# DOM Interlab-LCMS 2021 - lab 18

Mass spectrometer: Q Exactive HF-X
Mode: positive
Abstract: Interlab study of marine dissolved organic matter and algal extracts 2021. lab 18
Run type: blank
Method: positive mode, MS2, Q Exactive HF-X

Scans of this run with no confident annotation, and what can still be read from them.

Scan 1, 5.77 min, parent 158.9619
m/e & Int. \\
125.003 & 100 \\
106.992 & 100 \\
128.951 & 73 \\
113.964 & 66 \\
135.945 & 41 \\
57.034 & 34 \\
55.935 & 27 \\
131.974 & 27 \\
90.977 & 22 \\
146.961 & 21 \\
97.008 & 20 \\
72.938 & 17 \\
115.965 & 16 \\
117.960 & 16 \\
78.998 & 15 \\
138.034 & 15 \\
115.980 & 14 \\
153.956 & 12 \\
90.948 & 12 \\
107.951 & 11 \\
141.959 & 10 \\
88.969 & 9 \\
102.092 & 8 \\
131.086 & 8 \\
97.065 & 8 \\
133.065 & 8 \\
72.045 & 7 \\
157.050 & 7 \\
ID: Reads as inorganic or metal-containing ion.

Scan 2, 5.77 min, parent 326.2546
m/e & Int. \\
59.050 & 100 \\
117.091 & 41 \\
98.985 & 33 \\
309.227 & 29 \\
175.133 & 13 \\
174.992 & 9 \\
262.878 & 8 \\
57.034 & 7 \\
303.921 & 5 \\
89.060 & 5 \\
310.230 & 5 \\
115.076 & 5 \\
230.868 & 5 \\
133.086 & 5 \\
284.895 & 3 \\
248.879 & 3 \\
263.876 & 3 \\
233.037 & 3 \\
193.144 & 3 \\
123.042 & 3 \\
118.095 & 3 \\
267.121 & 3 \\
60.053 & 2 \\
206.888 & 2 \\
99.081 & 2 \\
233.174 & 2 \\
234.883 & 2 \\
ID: Tentatively PPG (5), CC(O)COC(C)COC(C)COC(C)COC(C)CO or a related isomer (C15H32O6, [M+NH4]+). Likely class: Organooxygen compounds.
Annotated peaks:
  57.034 = C3H5O+
  59.050 = C3H7O+
  89.060 = C4H9O2+
  115.076 = C6H11O2+
  117.091 = C6H13O2+
  133.086 = C6H13O3+ (loss of C9H23NO3)
  175.133 = C9H19O3+ (loss of C6H17NO3)
  309.227 = C15H33O6+ (loss of NH3)
Candidates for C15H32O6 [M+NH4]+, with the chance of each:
  0.38 PPG (5), CC(O)COC(C)COC(C)COC(C)COC(C)CO
  0.22 OCCCOCCCOCCCOCCCOCCCO
  0.40 something else

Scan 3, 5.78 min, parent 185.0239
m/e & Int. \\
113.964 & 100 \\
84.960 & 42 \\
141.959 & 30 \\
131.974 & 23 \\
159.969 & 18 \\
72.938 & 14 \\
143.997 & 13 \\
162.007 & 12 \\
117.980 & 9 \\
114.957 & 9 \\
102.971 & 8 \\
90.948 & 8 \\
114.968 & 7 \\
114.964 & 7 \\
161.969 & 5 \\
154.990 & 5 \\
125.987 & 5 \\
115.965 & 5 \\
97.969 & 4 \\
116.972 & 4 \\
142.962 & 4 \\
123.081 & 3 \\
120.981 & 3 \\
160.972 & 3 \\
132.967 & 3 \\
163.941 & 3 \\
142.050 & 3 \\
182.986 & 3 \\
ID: Reads as inorganic or metal-containing ion.

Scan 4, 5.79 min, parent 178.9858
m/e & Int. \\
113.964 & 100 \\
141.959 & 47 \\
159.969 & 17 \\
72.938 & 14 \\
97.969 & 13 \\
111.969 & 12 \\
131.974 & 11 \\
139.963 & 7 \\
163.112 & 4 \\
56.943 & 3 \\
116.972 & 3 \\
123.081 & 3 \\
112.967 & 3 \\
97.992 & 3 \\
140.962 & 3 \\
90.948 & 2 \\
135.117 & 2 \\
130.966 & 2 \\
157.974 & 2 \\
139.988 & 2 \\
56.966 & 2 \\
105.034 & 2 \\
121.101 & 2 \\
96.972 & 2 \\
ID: Reads as inorganic or metal-containing ion.

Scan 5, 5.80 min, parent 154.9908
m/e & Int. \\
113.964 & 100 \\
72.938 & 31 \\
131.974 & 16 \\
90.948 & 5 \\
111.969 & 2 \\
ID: Reads as inorganic or metal-containing ion.

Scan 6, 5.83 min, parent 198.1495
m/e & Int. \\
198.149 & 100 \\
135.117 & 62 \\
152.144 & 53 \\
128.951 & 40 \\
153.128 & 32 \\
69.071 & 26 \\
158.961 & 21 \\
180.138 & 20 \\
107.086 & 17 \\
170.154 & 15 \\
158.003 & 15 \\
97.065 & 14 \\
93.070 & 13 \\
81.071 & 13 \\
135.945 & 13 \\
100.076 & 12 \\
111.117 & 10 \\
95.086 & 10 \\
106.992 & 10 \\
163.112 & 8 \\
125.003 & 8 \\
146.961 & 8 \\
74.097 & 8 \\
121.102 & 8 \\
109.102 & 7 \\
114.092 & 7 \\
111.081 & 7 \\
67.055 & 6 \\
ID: Ion formula probably C11H20NO2+.
Annotated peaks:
  67.055 = C5H7+ (loss of C6H13NO2)
  69.071 = C5H9+ (loss of C6H11NO2)
  74.097 = C4H12N+ (loss of C7H8O2)
  81.071 = C6H9+ (loss of C5H11NO2)
  93.070 = C7H9+ (loss of C4H11NO2)
  95.086 = C7H11+ (loss of C4H9NO2)
  97.065 = C6H9O+ (loss of C5H11NO)
  100.076 = C5H10NO+ (loss of C6H10O)
  107.086 = C8H11+ (loss of C3H9NO2)
  109.102 = C8H13+ (loss of C3H7NO2)
  111.081 = C7H11O+ (loss of C4H9NO)
  111.117 = C8H15+ (loss of C3H5NO2)
  114.092 = C6H12NO+ (loss of C5H8O)
  121.102 = C9H13+ (loss of C2H7NO2)
  135.117 = C10H15+ (loss of CH5NO2)
  152.144 = C10H18N+ (loss of CH2O2)
  153.128 = C10H17O+ (loss of CH3NO)
  163.112 = C11H15O+ (loss of H2O + NH3)
  170.154 = C10H20NO+ (loss of CO)
  180.138 = C11H18NO+ (loss of H2O)
  198.149 = C11H20NO2+ (precursor)

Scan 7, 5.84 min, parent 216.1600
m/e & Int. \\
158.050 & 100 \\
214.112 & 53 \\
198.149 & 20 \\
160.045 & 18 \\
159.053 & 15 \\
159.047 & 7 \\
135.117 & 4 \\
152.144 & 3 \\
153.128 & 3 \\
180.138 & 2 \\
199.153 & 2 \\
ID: The ion is C11H22NO3+. Much of the strong signal is not assigned to this ion.

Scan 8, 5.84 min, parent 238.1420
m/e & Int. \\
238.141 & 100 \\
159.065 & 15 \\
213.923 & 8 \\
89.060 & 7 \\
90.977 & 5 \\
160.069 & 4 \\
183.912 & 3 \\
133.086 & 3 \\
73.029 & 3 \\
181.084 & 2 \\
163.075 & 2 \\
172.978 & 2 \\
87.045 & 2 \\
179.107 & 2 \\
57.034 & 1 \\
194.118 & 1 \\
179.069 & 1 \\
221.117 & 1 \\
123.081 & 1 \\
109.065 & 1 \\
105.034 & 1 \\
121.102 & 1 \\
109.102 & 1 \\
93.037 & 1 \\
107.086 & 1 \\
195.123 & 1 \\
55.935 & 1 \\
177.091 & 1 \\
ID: Tentatively Hexaminolevulinate, CCCCCCOC(=O)CCC(=O)CN (C11H21NO3, [M+Na]+). Likely class: Carboxylic acids and derivatives.
Annotated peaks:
  57.034 = C3H5O+ (loss of C8H16NNaO2)
  73.029 = C3H5O2+ (loss of C8H16NNaO)
  87.045 = C4H7O2+ (loss of C7H14NNaO)
  105.034 = C7H5O+ (loss of C4H16NNaO2)
  107.086 = C8H11+ (loss of C3H10NNaO3)
  109.065 = C7H9O+ (loss of C4H12NNaO2)
  109.102 = C8H13+ (loss of C3H8NNaO3)
  121.102 = C9H13+ (loss of C2H8NNaO3)
  123.081 = C8H11O+ (loss of C3H10NNaO2)
  179.069 = C8H12NaO3+ (loss of C3H9N)
  179.107 = C11H15O2+ (loss of H6NNaO)
  181.084 = C8H14NaO3+ (loss of C3H7N)
  238.141 = C11H21NNaO3+ (precursor)
Candidates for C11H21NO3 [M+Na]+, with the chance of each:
  0.57 Hexaminolevulinate, CCCCCCOC(=O)CCC(=O)CN
  0.03 ethyl 4-oxo-4-(pentylamino)butanoate, CCCCCNC(=O)CCC(=O)OCC
  0.40 something else

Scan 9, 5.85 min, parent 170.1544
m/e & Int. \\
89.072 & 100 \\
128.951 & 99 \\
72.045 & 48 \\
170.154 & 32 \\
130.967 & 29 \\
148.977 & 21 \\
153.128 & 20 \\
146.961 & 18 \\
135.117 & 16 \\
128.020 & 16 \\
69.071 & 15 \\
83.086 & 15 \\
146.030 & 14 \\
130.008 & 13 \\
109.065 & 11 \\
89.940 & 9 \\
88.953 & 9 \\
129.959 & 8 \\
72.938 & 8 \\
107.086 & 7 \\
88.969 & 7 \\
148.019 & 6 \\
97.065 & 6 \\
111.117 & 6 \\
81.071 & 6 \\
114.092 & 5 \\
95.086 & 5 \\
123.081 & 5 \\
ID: Ion formula probably C10H20NO+. Much of the strong signal is not assigned to this ion.

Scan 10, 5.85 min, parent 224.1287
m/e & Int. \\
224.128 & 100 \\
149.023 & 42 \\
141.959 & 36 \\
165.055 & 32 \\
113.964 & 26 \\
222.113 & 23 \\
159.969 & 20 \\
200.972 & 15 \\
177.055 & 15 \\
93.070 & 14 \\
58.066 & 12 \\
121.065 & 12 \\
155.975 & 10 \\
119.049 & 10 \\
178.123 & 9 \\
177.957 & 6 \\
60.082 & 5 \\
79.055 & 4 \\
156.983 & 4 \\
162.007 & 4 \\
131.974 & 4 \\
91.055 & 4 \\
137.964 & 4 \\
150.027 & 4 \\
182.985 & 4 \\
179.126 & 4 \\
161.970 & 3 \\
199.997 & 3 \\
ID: Ion formula probably C12H18NO3+. Another ion of the same compound would help confirm this.

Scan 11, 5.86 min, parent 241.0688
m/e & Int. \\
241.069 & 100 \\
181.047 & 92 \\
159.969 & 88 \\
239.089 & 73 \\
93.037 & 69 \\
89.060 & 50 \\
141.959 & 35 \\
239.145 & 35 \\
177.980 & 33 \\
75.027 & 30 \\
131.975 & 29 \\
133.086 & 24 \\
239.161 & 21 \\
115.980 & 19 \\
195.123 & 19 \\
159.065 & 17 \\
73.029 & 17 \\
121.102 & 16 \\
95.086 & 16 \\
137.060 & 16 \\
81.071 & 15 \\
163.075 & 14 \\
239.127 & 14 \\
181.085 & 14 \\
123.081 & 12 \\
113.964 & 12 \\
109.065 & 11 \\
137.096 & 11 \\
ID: Tentatively triacetin, CC(=O)OCC(COC(C)=O)OC(C)=O or a related isomer (C9H14O6, [M+Na]+).

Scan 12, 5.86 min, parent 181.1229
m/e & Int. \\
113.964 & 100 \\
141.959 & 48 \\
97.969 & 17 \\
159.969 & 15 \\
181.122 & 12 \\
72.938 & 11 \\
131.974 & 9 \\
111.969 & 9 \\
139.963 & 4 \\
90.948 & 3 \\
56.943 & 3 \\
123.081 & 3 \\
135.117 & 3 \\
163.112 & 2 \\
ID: Reads as inorganic or metal-containing ion.

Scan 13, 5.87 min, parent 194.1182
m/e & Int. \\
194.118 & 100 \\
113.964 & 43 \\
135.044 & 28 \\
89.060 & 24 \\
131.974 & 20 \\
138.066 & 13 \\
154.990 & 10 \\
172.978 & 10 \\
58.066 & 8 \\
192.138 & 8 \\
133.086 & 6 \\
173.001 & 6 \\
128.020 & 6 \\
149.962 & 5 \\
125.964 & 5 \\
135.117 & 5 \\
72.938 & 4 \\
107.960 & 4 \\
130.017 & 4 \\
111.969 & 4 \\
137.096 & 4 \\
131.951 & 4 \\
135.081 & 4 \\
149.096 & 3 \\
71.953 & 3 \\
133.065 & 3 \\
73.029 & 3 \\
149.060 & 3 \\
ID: Ion formula probably C11H16NO2+.

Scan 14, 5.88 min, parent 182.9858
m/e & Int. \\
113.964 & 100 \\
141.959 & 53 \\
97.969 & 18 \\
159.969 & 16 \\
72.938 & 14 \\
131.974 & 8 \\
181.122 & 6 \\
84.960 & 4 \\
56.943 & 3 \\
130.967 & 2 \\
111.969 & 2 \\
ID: Reads as inorganic or metal-containing ion.

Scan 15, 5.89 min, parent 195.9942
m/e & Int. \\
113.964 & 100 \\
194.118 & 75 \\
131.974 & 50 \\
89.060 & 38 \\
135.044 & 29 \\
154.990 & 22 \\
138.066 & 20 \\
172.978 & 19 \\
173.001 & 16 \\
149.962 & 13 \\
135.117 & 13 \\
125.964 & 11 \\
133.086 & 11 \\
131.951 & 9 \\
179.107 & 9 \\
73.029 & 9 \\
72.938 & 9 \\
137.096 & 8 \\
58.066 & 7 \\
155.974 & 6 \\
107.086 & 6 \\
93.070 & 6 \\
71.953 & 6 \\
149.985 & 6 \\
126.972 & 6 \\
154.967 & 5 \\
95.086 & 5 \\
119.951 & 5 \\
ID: Not annotated.

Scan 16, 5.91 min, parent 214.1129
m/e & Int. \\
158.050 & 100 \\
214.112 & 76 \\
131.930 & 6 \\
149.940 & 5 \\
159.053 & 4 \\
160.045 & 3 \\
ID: Tentatively CSc1nc(N)nc(NC(C)(C)C)n1 or a related isomer (C8H15N5S, [M+H]+). Likely class: Triazines.
Candidates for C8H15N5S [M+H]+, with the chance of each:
  0.47 CSc1nc(N)nc(NC(C)(C)C)n1
  0.53 something else

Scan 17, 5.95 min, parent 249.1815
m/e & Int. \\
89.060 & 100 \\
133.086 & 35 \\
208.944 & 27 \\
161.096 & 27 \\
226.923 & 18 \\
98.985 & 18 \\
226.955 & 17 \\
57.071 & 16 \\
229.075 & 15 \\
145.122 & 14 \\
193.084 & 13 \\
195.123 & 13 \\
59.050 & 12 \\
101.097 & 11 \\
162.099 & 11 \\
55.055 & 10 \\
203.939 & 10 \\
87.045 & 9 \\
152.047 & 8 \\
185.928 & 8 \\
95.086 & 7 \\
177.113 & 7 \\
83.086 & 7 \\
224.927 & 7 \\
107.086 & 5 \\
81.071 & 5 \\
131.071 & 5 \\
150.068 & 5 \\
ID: Ion formula probably C11H25N2O4+.
Annotated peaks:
  55.055 = C4H7+ (loss of C7H18N2O4)
  57.071 = C4H9+ (loss of C7H16N2O4)
  59.050 = C3H7O+ (loss of C8H18N2O3)
  81.071 = C6H9+ (loss of C5H16N2O4)
  83.086 = C6H11+ (loss of C5H14N2O4)
  87.045 = C4H7O2+ (loss of C7H18N2O2)
  89.060 = C4H9O2+ (loss of C7H16N2O2)
  95.086 = C7H11+ (loss of C4H14N2O4)
  101.097 = C6H13O+ (loss of C5H12N2O3)
  107.086 = C8H11+ (loss of C3H14N2O4)
  131.071 = C6H11O3+ (loss of C5H14N2O)
  133.086 = C6H13O3+ (loss of C5H12N2O)
  145.122 = C8H17O2+ (loss of C3H8N2O2)
  177.113 = C8H17O4+ (loss of C3H8N2)

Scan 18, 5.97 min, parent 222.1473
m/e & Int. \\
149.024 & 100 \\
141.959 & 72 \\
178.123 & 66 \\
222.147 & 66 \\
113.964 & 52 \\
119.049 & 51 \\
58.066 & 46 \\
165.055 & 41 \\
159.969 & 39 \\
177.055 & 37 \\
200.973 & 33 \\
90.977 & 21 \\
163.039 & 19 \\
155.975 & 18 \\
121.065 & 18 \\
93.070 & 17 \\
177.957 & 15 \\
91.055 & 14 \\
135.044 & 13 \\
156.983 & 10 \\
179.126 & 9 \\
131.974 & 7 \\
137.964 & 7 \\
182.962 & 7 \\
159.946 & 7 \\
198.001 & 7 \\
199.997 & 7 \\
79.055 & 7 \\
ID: By mass alone: 121.065 C8H9O+, 58.066 C3H8N+.

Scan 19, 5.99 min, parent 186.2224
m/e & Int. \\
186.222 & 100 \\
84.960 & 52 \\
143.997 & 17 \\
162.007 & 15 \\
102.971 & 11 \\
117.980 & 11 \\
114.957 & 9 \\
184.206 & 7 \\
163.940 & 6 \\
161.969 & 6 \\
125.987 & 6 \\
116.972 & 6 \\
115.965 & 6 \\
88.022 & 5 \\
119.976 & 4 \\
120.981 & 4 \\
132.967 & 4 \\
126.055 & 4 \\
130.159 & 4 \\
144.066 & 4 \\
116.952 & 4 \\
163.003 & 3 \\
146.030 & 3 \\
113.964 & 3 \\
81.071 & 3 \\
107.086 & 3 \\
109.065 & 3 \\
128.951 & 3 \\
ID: Ion formula probably C12H28N+. This spectrum alone may not be enough to confirm it. Much of the strong signal is not assigned to this ion.
